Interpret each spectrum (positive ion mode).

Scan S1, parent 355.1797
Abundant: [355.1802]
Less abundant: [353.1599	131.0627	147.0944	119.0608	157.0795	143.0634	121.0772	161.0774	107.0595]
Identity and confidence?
Small ions: 119.0608 C7H7N2+. Observed at 2.9 min.

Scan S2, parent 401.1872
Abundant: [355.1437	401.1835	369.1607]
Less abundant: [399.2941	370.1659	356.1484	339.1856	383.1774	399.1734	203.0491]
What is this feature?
Mass differences fit CH4O to 369.1607, C2H6O to 355.1437. Observed at 2.9 min.

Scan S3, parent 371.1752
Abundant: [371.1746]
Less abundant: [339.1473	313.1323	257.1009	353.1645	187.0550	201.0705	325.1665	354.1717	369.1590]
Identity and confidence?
Mass differences fit H2O to 353.1645, CH4O to 339.1473. Observed at 2.9 min.

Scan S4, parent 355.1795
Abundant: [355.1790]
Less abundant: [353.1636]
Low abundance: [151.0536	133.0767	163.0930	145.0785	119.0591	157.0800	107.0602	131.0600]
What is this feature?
Small ions: 107.0602 C6H7N2+. Observed at 2.9 min.

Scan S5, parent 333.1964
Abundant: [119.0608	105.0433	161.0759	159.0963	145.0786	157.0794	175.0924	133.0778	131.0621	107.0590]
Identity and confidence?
Small ions: 119.0608 C7H7N2+. Observed at 2.9 min.

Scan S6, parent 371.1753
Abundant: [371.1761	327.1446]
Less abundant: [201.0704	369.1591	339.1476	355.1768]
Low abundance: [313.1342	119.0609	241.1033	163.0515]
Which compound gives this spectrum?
Mass differences fit CH4O to 339.1476. Small ions: 119.0609 C7H7N2+. Observed at 2.9 min.

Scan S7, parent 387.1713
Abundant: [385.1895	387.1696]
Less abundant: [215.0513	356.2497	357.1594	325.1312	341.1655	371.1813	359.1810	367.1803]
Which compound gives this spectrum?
Best ion formula, uncertain: C24H23N2O3+. Another ion of the same compound would help confirm this. Observed at 2.9 min.

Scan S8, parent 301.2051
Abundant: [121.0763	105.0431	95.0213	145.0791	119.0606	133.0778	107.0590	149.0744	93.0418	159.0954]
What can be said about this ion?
Unassigned. Observed at 2.9 min.

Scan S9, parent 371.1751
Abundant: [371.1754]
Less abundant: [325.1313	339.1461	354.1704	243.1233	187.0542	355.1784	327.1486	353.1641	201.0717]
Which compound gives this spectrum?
Mass differences fit H2O to 353.1641. Observed at 3.0 min.

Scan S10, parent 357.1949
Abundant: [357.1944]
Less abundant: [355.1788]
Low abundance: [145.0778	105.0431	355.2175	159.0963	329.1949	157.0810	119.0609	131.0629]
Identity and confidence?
Small ions: 119.0609 C7H7N2+. Observed at 3.0 min.

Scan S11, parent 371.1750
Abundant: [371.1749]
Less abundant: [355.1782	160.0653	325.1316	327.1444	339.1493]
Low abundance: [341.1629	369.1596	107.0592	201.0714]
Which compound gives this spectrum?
Mass differences fit CH2O to 341.1629, CH4O to 339.1493, C2H6O to 325.1316. Observed at 3.0 min.

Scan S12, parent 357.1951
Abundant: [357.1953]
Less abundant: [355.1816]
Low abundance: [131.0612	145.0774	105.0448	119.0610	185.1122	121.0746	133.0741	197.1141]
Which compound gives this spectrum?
Small ions: 105.0448 C6H5N2+. Observed at 3.0 min.

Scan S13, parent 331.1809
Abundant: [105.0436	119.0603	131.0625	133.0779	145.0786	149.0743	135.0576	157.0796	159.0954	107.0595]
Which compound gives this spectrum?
Small ions: 119.0603 C7H7N2+. Observed at 3.0 min.

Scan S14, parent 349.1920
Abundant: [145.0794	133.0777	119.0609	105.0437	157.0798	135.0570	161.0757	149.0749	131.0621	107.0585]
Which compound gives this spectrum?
Small ions: 119.0609 C7H7N2+. Observed at 3.0 min.

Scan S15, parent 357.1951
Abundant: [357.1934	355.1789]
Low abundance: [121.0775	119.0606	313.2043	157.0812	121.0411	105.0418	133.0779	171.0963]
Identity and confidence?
Small ions: 119.0606 C7H7N2+. Formula candidates: C17H30N2O4P+ 0.18. Observed at 3.0 min.

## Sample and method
Source: Sarcophyton glaucum
MS platform: maXis
Setting: marine, 5-30 m depth
Material: soft coral, dried
Extract: dichloromethane-methanol (1:1)
Method: C18 reverse phase, ESI positive, maXis
Title: Indonesian Marine Soft Coral in Sabang Island 2020
Accession: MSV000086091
